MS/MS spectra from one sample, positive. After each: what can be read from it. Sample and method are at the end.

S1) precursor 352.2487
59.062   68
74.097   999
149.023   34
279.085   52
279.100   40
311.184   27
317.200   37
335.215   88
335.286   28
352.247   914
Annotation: Ion formula probably C20H34NO4+. This spectrum alone may not be enough to confirm it. Eluted at 7 s.

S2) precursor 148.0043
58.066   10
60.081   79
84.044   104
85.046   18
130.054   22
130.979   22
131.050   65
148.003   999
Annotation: Ion formula C2H7NNaO3S+; adduct and structure open. Eluted at 23 s.

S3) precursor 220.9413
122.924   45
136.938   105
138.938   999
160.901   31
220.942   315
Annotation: Likely inorganic or metal-containing ion. Estimated probability 0.80. Eluted at 25 s.

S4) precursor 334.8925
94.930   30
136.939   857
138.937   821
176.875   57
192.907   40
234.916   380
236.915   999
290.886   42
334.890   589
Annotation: Likely inorganic or metal-containing ion. Estimated probability 0.80. Eluted at 26 s.

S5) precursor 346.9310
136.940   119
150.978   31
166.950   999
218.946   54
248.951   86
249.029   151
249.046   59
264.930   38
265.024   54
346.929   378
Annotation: Likely inorganic or metal-containing ion. Estimated probability 0.80. Eluted at 26 s.

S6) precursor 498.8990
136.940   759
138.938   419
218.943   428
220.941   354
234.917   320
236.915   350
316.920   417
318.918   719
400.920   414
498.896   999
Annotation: Likely inorganic or metal-containing ion. Estimated probability 0.80. Eluted at 26 s.

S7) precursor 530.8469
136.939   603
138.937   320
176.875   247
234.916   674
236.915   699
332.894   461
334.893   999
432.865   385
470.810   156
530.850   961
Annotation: Likely inorganic or metal-containing ion. Estimated probability 0.80. Eluted at 27 s.

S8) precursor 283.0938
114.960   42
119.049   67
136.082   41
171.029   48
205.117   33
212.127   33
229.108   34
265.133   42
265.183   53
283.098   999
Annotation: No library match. No confident formula. Eluted at 28 s.

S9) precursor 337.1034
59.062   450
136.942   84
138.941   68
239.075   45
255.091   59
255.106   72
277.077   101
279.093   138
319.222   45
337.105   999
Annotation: Ion formula probably C18H18NaO5+. Another ion of the same compound would help confirm this. Eluted at 29 s.

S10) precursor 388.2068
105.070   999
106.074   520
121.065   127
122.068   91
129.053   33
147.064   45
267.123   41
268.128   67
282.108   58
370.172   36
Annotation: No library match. Formula candidates: C17H30N3O7+ 0.12. Low-mass fragments fit 121.065 C8H9O+, 105.070 C8H9+. Eluted at 31 s.

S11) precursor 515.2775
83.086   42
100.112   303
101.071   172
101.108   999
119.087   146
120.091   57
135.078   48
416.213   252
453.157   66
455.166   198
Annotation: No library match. No confident formula. Low-mass fragments fit 101.071 C4H9N2O+, 100.112 C6H14N+. Eluted at 37 s.

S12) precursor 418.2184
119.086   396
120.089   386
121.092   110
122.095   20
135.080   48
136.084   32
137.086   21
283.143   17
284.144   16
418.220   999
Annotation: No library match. Formula candidates: C18H32N3O8+ 0.49. Low-mass fragments fit 119.086 C9H11+. Eluted at 41 s.

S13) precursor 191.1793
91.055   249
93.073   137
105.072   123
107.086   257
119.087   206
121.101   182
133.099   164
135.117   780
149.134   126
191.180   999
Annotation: Ion formula C14H23+; adduct and structure open. Another ion of the same compound would help confirm this. Eluted at 51 s.

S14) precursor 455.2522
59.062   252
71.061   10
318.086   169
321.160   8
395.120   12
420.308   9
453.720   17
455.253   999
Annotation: Ion formula probably C26H35N2O5+. Another ion of the same compound would help confirm this. Eluted at 54 s.

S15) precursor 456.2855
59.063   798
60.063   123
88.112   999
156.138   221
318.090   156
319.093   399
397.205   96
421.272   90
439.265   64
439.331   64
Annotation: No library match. No confident formula. Low-mass fragments fit 156.138 C9H18NO+, 88.112 C5H14N+. Eluted at 54 s.

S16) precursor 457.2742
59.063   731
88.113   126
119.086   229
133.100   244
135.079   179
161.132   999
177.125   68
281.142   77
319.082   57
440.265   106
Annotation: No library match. No confident formula. Low-mass fragments fit 161.132 C12H17+, 133.100 C10H13+, 119.086 C9H11+. Eluted at 54 s.

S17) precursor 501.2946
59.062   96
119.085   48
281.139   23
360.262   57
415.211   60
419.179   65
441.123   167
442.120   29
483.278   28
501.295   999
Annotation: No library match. No confident formula. Low-mass fragments fit 119.085 C9H11+. Eluted at 57 s.

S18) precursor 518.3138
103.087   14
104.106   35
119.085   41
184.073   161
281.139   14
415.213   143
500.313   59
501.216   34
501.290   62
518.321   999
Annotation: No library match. No confident formula. Low-mass fragments fit 119.085 C9H11+, 104.106 C5H14NO+, 103.087 C4H11N2O+. Eluted at 58 s.

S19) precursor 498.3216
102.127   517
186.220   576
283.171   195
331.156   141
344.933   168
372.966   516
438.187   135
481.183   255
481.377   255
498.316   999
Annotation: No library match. No confident formula. Low-mass fragments fit 102.127 C6H16N+. Eluted at 60 s.

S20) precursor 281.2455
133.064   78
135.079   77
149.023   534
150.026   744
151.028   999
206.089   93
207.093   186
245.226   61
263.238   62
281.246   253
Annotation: Ion formula probably C18H33O2+. Another ion of the same compound would help confirm this. Much of the strong signal is not assigned to this ion. Eluted at 61 s.

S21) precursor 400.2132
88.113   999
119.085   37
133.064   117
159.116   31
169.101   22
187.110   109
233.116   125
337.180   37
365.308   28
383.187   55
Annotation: Ion formula probably C23H30NO5+. Estimated probability 0.72. Eluted at 63 s.

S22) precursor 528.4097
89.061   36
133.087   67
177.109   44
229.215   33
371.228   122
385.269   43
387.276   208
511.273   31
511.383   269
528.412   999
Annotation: Ion formula probably C26H58NO9+. A better scan would help confirm this. Eluted at 66 s.

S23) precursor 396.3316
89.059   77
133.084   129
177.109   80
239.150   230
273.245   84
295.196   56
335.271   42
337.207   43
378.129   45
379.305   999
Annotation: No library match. No confident formula. Precursor loses NH3 to 379.305. Low-mass fragments fit 89.059 C4H9O2+. Eluted at 72 s.

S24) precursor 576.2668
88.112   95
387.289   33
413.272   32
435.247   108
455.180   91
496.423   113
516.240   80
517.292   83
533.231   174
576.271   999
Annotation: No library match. No confident formula. Precursor loses C2H8NO4P to 435.247. Low-mass fragments fit 88.112 C5H14N+. Eluted at 83 s.

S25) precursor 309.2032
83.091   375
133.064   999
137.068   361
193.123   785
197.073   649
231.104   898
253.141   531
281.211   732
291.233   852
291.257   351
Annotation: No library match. No confident formula. Precursor loses C4H8 to 253.141. Eluted at 84 s.

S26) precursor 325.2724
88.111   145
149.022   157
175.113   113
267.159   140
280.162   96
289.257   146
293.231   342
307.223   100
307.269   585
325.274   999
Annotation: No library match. No confident formula. Low-mass fragments fit 88.111 C5H14N+. Eluted at 87 s.

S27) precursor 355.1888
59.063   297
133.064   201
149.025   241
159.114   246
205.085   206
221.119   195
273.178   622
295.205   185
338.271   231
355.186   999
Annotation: Ion formula probably C20H28NaO4+. A better scan would help confirm this. Eluted at 87 s.

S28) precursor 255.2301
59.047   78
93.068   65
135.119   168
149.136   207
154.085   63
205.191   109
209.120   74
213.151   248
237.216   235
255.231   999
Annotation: Ion formula probably C16H31O2+. A better scan would help confirm this. Eluted at 89 s.

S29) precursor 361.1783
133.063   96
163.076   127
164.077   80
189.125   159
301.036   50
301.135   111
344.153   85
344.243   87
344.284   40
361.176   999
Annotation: Ion formula C22H26NaO3+; adduct and structure open. Another ion of the same compound would help confirm this. Eluted at 92 s.

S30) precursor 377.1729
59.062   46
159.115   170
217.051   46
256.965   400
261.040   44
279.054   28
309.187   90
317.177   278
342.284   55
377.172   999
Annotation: Ion formula probably C22H26NaO4+. Another ion of the same compound would help confirm this. Eluted at 92 s.

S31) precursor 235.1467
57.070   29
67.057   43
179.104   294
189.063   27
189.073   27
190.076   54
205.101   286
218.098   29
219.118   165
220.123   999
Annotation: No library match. Formula candidates: C18H19+ 0.59. Eluted at 115 s.

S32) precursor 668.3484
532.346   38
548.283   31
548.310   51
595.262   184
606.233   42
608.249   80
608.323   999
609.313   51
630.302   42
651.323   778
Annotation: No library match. Formula candidates: C37H48F2N3O6+ 0.10; C40H47FN3O5+ 0.09. Precursor loses NH3 to 651.323. Eluted at 124 s.

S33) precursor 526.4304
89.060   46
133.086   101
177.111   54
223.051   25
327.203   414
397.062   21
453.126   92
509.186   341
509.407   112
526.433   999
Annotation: Ion formula C27H60NO8+; adduct and structure open. A better scan would help confirm this. Eluted at 126 s.

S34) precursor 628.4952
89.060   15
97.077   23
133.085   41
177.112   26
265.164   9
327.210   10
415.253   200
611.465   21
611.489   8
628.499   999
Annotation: [M+NH4]+ of C32H66O10; a weak lead is CCCCCCCCCCCCCCOCCOCCOCCOCCOCCOCCOCCOCCOCCO or something close to it. Estimated probability 0.51. Eluted at 129 s.
Ranked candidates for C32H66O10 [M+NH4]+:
- CCCCCCCCCCCCCCOCCOCCOCCOCCOCCOCCOCCOCCOCCO, p=0.44
- CCCCCCCCCCCCC(C)OCCOCCOCCOCCOCCOCCOCCOCCOCCO (in silico), p=0.03
- not listed, p=0.53

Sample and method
Study design: Tibialis anterior muscle from wild type mice and mdx/mTR mice, a model of muscular dystrophy, was profiled by metabolomics and shotgun lipidomics. The two genotype groups (6 mice each) are compared.
Sample: method: positive mode; run type: pooled QC
Dataset: Metabolomics Workbench ST000753 - GNPS - Comparison of the metabolome and lipidome of wild type and mdx/mTR mice
Keywords: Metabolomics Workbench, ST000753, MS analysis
